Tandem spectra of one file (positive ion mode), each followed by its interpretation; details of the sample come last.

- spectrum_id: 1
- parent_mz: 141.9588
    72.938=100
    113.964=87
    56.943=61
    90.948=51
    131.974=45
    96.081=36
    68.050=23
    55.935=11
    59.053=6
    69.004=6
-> Reads as inorganic or metal-containing ion. Elutes at 1.2 min.

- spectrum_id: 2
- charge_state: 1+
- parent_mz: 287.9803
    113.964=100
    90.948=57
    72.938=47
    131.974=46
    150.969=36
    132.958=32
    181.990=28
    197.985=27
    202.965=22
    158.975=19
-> Reads as inorganic or metal-containing ion. Elutes at 1.3 min.

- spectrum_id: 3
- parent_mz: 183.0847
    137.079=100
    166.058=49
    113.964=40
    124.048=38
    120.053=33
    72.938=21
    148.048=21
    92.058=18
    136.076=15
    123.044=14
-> Composition C9H12NO3+; not identified further. What was isolated is the M+1 isotope of that ion. Elutes at 1.4 min.

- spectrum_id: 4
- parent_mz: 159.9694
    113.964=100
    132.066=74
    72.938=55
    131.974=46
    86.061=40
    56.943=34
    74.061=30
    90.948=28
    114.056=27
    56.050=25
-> Reads as inorganic or metal-containing ion. Elutes at 1.4 min.

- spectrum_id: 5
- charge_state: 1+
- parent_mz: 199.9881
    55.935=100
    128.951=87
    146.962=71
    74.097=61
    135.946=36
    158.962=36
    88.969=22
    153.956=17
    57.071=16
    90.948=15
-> Reads as inorganic or metal-containing ion. Elutes at 1.4 min.

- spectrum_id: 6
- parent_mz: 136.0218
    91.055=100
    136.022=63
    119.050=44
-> Tentative composition C7H6NS+. Much of the strong signal is not assigned to this ion. Elutes at 1.4 min.

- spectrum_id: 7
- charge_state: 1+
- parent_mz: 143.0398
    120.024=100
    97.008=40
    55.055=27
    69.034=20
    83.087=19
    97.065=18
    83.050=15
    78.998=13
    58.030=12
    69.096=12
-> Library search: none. No formula scored well. Elutes at 1.5 min.

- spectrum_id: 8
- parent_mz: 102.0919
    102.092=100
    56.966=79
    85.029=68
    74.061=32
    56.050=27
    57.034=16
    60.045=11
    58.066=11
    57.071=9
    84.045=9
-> Tentative composition C5H12NO+. Elutes at 1.7 min.

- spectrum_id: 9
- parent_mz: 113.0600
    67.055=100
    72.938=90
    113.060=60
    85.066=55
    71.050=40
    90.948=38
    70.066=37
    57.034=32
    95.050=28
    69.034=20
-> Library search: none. No formula scored well. Neutral losses: H2O to 95.050, CO to 85.066, C2H2O to 71.050, CH2O2 to 67.055. Elutes at 1.7 min.

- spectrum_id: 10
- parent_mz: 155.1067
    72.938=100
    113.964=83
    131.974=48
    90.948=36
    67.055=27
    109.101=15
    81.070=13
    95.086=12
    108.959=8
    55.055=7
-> C9H15O2+; most likely C9H14O2 as [M+H]+. No structure assigned. Much of the strong signal is not assigned to this ion. Elutes at 1.7 min.

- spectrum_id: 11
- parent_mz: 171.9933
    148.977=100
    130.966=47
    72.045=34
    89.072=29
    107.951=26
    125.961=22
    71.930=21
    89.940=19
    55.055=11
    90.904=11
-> Reads as inorganic or metal-containing ion. Elutes at 1.9 min.

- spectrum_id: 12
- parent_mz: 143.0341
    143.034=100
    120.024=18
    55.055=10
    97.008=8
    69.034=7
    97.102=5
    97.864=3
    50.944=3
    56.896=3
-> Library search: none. No formula scored well. Neutral losses: C2H2O3 to 69.034. Elutes at 1.9 min.

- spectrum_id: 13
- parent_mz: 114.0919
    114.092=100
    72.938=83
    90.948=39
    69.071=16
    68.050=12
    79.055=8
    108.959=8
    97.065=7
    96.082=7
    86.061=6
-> C6H12NO+; most likely C6H11NO as [M+H]+. No structure assigned. Elutes at 1.9 min.

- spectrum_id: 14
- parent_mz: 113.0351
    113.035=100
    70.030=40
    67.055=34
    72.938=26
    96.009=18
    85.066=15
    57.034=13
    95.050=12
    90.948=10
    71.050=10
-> Likely Uracil, O=c1cc[nH]c(=O)[nH]1 (C4H4N2O2, [M+H]+). Elutes at 2.0 min.

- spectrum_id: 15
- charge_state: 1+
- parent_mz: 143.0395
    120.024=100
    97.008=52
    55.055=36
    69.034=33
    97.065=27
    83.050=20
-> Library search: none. No formula scored well. Elutes at 2.0 min.

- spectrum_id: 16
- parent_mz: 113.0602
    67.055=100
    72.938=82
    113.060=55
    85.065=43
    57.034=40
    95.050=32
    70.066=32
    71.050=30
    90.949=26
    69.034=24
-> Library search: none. No formula scored well. Neutral losses: H2O to 95.050, CO to 85.065, C2H2O to 71.050, CH2O2 to 67.055. Elutes at 2.3 min.

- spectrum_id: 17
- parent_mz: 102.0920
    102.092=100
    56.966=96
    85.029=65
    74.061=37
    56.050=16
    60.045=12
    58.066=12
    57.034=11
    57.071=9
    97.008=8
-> Tentative composition C5H12NO+. Elutes at 2.4 min.

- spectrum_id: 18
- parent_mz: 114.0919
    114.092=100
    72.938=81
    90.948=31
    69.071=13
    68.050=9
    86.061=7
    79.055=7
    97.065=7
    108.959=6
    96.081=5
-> C6H12NO+; most likely C6H11NO as [M+H]+. No structure assigned. Elutes at 2.4 min.

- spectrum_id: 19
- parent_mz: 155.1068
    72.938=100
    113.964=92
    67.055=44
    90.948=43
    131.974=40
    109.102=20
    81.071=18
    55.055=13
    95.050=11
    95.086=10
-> C9H15O2+; most likely C9H14O2 as [M+H]+. No structure assigned. Much of the strong signal is not assigned to this ion. Elutes at 2.5 min.

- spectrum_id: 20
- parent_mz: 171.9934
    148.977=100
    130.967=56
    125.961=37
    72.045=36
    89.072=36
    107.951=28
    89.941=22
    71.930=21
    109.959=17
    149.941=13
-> Reads as inorganic or metal-containing ion. Elutes at 2.6 min.

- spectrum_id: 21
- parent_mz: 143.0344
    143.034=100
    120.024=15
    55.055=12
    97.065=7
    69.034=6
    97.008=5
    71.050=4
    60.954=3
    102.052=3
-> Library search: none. No formula scored well. Neutral losses: C2H2O3 to 69.034. Elutes at 2.6 min.

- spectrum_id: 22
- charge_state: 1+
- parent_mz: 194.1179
    194.118=100 C11H16NO2+ (precursor)
    135.044=76 C8H7O2+ (C3H9N lost)
    58.066=37 C3H8N+ (C8H8O2 lost)
    170.973=17
    141.970=16
    105.018=7
    138.067=7
    147.957=6
    82.934=6
    180.831=6
-> Tentative composition C11H16NO2+. The call may need more than this one scan. Elutes at 2.7 min.
Structure candidates for C11H15NO2 [M+H]+, most likely first: Butyl 4-aminobenzoate, CCCCOC(=O)c1ccc(N)cc1: 17%; other: 83%

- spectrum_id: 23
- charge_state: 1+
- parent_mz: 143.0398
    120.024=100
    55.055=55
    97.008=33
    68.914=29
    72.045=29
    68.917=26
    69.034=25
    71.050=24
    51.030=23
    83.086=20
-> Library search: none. No formula scored well. Elutes at 2.7 min.

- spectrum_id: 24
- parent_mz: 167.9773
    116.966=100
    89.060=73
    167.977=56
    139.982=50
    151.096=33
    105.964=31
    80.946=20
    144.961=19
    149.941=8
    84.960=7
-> Reads as inorganic or metal-containing ion. Elutes at 3.0 min.

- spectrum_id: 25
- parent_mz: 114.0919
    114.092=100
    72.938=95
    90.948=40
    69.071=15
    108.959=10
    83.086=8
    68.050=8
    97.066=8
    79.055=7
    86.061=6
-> Tentative composition C6H12NO+. Elutes at 3.0 min.

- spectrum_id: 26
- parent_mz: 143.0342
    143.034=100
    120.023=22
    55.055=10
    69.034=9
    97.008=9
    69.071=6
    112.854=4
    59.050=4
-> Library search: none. No formula scored well. Neutral losses: C2H2O3 to 69.034. Elutes at 3.1 min.

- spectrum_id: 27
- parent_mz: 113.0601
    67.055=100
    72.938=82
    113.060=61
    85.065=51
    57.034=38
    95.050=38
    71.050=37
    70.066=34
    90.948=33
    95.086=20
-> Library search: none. No formula scored well. Neutral losses: H2O to 95.050, CO to 85.065, C2H2O to 71.050, CH2O2 to 67.055. Elutes at 3.1 min.

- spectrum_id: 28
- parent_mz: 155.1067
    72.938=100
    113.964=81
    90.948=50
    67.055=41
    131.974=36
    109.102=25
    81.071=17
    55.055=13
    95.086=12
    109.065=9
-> C9H15O2+; most likely C9H14O2 as [M+H]+. No structure assigned. Much of the strong signal is not assigned to this ion. Elutes at 3.1 min.

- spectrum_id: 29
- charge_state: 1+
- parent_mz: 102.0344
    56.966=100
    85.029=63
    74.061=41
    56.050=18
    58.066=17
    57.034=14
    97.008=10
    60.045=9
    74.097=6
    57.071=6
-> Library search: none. No formula scored well. Elutes at 3.1 min.

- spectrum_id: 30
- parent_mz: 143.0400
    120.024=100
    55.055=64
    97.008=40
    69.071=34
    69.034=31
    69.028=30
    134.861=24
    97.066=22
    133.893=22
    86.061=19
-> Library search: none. No formula scored well. Elutes at 3.4 min.

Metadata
Mass spectrometer: Q Exactive
Study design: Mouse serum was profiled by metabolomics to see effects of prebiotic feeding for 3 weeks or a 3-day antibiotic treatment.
This injection: run type: pooled QC
Data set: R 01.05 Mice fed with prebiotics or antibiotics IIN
Keywords: Mice serum, antibiotics, prebiotics
